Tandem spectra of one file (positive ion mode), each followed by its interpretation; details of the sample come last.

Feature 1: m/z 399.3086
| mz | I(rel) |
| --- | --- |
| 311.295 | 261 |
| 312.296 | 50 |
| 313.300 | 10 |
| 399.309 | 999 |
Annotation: Tentatively 2-[2-[2-(2-tridecan-7-yloxyethoxy)ethoxy]ethoxy]ethanol, CCCCCCC(CCCCCC)OCCOCCOCCOCCO or a related isomer (C21H44O5, [M+Na]+). Likely class: Organooxygen compounds. Another ion of the same compound would help confirm this. (p = 0.52). It comes off at 9.2 min.
Annotated peaks: 311.295 = C20H39O2+ (CH5NaO3 lost); 399.309 = C21H44NaO5+ (precursor)

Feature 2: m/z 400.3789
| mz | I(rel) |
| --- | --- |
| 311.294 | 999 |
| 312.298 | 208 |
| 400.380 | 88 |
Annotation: Tentatively 2-hydroxyethyl-dimethyl-(2-octadecanoyloxyethyl)azanium, CCCCCCCCCCCCCCCCCC(=O)OCC[N+](C)(C)CCO or a related isomer (C24H50NO3, [M]+). (p = 0.59). It comes off at 9.2 min.
Structure candidates for C24H50NO3 [M]+, most likely first: 2-hydroxyethyl-dimethyl-(2-octadecanoyloxyethyl)azanium, CCCCCCCCCCCCCCCCCC(=O)OCC[N+](C)(C)CCO: 59%; none of these: 41%
Annotated peaks: 311.294 = C20H39O2+ (C4H11NO lost); 400.380 = C24H50NO3+ (precursor)

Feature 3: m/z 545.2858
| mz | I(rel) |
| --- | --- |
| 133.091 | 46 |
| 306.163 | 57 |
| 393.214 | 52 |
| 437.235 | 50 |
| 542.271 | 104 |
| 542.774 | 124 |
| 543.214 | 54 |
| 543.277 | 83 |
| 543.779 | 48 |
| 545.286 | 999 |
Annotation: Best ion formula, uncertain: C26H33N12O2+. Another ion of the same compound would help confirm this. It comes off at 4.4 min.

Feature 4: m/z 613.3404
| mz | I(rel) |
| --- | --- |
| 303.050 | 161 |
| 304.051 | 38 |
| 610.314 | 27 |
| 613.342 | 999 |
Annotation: Composition C26H54NaO14+; not identified further. Another ion of the same compound would help confirm this. It comes off at 4.1 min.

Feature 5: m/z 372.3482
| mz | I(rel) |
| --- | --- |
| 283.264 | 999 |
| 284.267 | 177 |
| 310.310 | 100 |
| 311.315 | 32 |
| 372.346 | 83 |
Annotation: Ion C22H46NO3+, likely [M+H]+ of C22H45NO3; structure open. (p = 0.82). It comes off at 8.4 min.
Structure candidates for C22H46NO3 [M]+, most likely first: 2-hexadecanoyloxyethyl-(2-hydroxyethyl)-dimethylazanium, CCCCCCCCCCCCCCCC(=O)OCC[N+](C)(C)CCO: 11%; none of these: 89%
Annotated peaks: 283.264 = C18H35O2+ (C4H11NO lost); 310.310 = C20H40NO+ (C2H6O2 lost); 372.346 = C22H46NO3+ (precursor)

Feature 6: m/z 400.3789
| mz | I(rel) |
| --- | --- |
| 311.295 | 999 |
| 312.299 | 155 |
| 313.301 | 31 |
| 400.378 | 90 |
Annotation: Tentatively 2-hydroxyethyl-dimethyl-(2-octadecanoyloxyethyl)azanium, CCCCCCCCCCCCCCCCCC(=O)OCC[N+](C)(C)CCO or a related isomer (C24H50NO3, [M]+). (p = 0.59). It comes off at 9.1 min.
Structure candidates for C24H50NO3 [M]+, most likely first: 2-hydroxyethyl-dimethyl-(2-octadecanoyloxyethyl)azanium, CCCCCCCCCCCCCCCCCC(=O)OCC[N+](C)(C)CCO: 59%; none of these: 41%
Annotated peaks: 311.295 = C20H39O2+ (C4H11NO lost); 400.378 = C24H50NO3+ (precursor)

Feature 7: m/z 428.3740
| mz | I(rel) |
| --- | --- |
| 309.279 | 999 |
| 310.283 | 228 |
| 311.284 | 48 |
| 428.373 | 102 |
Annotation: Tentatively CCCCCCCCC=CCCCCCCCC(=O)OCC[N+](C)(CCO)CCO or a related isomer (C25H50NO4, [M]+). (p = 0.59). It comes off at 8.4 min.
Structure candidates for C25H50NO4 [M]+, most likely first: CCCCCCCCC=CCCCCCCCC(=O)OCC[N+](C)(CCO)CCO: 59%; none of these: 41%
Annotated peaks: 309.279 = C20H37O2+ (C5H13NO2 lost); 428.373 = C25H50NO4+ (precursor)

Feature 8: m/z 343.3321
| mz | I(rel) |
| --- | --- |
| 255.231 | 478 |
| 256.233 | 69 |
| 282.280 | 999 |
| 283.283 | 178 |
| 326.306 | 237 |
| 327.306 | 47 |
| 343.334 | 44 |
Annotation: Ion C20H43N2O2+, likely [M+H]+ of C20H42N2O2; structure open. (p = 0.98). It comes off at 7.6 min.
Structure candidates for C20H42N2O2 [M+H]+, most likely first: N-[2-(2-hydroxyethylamino)ethyl]hexadecanamide, CCCCCCCCCCCCCCCC(=O)NCCNCCO: 30%; CCCCCCCCCCCCCCCC(=O)N(CCN)CCO (in silico): 9%; none of these: 61%
Annotated peaks: 255.231 = C16H31O2+ (C4H12N2 lost); 282.280 = C18H36NO+ (C2H7NO lost); 326.306 = C20H40NO2+ (NH3 lost); 343.334 = C20H43N2O2+ (precursor)

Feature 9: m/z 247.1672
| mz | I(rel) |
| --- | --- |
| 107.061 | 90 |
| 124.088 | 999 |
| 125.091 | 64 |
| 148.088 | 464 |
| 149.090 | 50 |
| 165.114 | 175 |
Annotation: Best ion formula, uncertain: C12H19N6+. (p = 0.74). It comes off at 14.3 min.
Annotated peaks: 107.061 = C6H7N2+ (C6H12N4 lost); 124.088 = C6H10N3+ (C6H9N3 lost); 148.088 = C8H10N3+ (C4H9N3 lost); 165.114 = C8H13N4+ (C4H6N2 lost)

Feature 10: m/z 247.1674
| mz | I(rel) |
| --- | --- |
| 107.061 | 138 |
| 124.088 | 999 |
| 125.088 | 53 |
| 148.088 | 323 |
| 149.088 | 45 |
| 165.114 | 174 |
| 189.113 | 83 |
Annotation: Best ion formula, uncertain: C12H19N6+. (p = 0.74). It comes off at 14.3 min.
Annotated peaks: 107.061 = C6H7N2+ (C6H12N4 lost); 124.088 = C6H10N3+ (C6H9N3 lost); 148.088 = C8H10N3+ (C4H9N3 lost); 165.114 = C8H13N4+ (C4H6N2 lost); 189.113 = C10H13N4+ (C2H6N2 lost)

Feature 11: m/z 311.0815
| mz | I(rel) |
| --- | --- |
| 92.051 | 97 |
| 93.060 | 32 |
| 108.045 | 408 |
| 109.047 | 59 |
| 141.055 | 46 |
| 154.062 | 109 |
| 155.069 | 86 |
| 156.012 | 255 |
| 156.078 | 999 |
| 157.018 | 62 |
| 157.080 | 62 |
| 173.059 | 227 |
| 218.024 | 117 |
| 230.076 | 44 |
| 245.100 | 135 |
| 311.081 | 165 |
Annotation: Likely Sulfadimethoxine, COc1cc(NS(=O)(=O)c2ccc(N)cc2)nc(OC)n1 (C12H14N4O4S, [M+H]+). Likely class: Benzene and substituted derivatives. (p = 0.79). It comes off at 4.8 min.
Structure candidates for C12H14N4O4S [M+H]+, most likely first: Sulfadimethoxine, COc1cc(NS(=O)(=O)c2ccc(N)cc2)nc(OC)n1: 79%; sulphamoprine, COc1cc(OC)nc(NS(=O)(=O)c2ccc(N)cc2)n1: 9%; Sulfadoxine, COc1ncnc(NS(=O)(=O)c2ccc(N)cc2)c1OC: 5%; none of these: 7%
Annotated peaks: 108.045 = C6H6NO+; 141.055 = C7H9O3+ (C5H6N4OS lost); 154.062 = C6H8N3O2+ from *Nc1cc(OC)nc(OC)n1; 155.069 = C8H11O3+ (C4H4N4OS lost); 156.012 = C6H6NO2S+ from *S(=O)(=O)c1ccc(N)cc1; 156.078 = C6H10N3O2+ from *Nc1cc(OC)nc(OC)n1; 218.024 = C6H8N3O4S+ from *S(=O)(=O)Nc1cc(OC)nc(OC)n1; 311.081 = C12H15N4O4S+ (precursor)

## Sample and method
Source given for the study: Homo sapiens
MS platform: maXis
Preparation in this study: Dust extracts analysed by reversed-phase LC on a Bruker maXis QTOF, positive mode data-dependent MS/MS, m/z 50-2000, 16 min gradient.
Material: child mattress dust
Health: no asthma
Title: Mattress Dust
